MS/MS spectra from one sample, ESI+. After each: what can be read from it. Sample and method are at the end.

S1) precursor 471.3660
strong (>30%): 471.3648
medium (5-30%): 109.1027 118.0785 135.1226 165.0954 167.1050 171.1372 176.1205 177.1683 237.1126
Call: Ion formula probably C25H52NaO6+. This ion alone may not settle the call. RT = 7.6 min

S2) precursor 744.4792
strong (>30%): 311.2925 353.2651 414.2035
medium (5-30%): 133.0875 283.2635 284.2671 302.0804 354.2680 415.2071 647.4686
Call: No annotation. RT = 7.1 min

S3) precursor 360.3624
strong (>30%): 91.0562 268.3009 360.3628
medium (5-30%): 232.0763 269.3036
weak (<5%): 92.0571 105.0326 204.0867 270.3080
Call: The ion is C25H46N+. Likely class: Benzene and substituted derivatives. This scan alone may not settle the call. RT = 7.3 min

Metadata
Sample origin: Homo sapiens
Instrument: maXis
Extract: methanol 100%
Clinical group: transplant recipients, chronic illness
Side: Left
Material: hand skin swab
Method: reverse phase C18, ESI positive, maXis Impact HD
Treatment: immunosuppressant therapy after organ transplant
Time: clinic visit
Title: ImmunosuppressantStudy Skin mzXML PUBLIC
